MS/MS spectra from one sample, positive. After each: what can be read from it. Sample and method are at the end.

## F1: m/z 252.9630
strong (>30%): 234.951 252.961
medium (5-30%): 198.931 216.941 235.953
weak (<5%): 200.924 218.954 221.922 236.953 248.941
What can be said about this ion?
Reads as inorganic or metal-containing ion. RT = 0.8 min

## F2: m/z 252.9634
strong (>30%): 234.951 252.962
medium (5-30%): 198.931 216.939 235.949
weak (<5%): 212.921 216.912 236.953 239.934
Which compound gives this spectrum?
Reads as inorganic or metal-containing ion. RT = 0.8 min

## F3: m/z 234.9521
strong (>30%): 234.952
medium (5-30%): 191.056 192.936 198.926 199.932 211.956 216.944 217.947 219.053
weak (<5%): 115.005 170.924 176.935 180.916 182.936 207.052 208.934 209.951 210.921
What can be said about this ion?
Reads as inorganic or metal-containing ion. A better scan would help confirm this. RT = 0.9 min

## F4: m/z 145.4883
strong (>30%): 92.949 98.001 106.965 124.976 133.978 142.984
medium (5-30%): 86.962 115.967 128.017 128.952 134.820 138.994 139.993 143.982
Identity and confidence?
Reads as inorganic or metal-containing ion. RT = 0.9 min

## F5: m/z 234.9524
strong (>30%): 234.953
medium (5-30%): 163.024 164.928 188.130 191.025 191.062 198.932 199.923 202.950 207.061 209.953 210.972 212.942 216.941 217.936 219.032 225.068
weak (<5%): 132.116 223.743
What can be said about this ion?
Reads as inorganic or metal-containing ion. A better scan would help confirm this. RT = 0.9 min

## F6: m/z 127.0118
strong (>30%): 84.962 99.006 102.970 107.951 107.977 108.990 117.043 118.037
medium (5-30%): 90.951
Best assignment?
Reads as inorganic or metal-containing ion. A better scan would help confirm this. RT = 0.9 min

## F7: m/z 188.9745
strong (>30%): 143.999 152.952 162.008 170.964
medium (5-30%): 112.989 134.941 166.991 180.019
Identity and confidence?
Reads as inorganic or metal-containing ion. RT = 1.0 min

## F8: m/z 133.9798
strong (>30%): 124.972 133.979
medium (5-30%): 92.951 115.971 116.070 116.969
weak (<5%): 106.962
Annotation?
Reads as inorganic or metal-containing ion. A better scan would help confirm this. RT = 1.0 min

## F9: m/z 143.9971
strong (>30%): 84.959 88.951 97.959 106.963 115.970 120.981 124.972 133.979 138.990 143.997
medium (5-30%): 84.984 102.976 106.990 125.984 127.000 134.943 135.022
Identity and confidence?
Reads as inorganic or metal-containing ion. RT = 1.0 min

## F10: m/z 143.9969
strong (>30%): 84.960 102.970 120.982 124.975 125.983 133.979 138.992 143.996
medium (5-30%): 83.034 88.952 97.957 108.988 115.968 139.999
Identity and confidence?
Reads as inorganic or metal-containing ion. RT = 1.1 min

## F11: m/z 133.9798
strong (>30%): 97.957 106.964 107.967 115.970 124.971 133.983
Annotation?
Reads as inorganic or metal-containing ion. A better scan would help confirm this. RT = 1.1 min

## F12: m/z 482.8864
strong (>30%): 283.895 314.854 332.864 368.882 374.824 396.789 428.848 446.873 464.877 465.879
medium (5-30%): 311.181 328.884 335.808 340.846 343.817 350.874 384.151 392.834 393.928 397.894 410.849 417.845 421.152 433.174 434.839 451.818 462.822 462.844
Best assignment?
Precursor loses H2O to 464.877. RT = 1.1 min

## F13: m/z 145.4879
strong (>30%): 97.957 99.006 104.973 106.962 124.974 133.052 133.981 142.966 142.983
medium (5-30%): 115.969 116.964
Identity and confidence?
Reads as inorganic or metal-containing ion. A better scan would help confirm this. RT = 1.1 min

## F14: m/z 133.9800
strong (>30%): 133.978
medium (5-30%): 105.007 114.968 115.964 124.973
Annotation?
Reads as inorganic or metal-containing ion. A better scan would help confirm this. RT = 1.1 min

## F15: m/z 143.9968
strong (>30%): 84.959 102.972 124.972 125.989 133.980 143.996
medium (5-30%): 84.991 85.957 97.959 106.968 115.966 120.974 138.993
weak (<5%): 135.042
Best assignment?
Reads as inorganic or metal-containing ion. RT = 1.1 min

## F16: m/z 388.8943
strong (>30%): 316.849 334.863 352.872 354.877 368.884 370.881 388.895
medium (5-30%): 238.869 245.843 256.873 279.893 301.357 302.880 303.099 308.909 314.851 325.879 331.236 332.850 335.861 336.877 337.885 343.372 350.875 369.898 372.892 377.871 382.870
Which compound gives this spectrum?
Precursor loses H2O to 370.881, 2 H2O to 352.872, 3 H2O to 334.863. RT = 1.1 min

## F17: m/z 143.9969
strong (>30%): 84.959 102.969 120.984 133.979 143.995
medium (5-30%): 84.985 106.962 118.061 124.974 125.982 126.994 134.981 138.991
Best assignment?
Reads as inorganic or metal-containing ion. RT = 1.1 min

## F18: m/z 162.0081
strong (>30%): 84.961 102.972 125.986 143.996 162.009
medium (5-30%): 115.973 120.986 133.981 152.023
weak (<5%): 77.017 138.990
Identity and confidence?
Reads as inorganic or metal-containing ion. A better scan would help confirm this. RT = 1.1 min

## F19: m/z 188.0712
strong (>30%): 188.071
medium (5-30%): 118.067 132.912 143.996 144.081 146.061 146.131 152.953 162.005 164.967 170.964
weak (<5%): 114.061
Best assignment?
The ion is C11H10NO2+. RT = 1.2 min

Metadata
Source: Homo sapiens
MS platform: maXis
Sample metadata: material: facial skin swab; extract: ethanol-water 1:1; clinical group: healthy; method: C18 reverse phase, ESI positive, maXis
Dataset: Shiseido skin samples
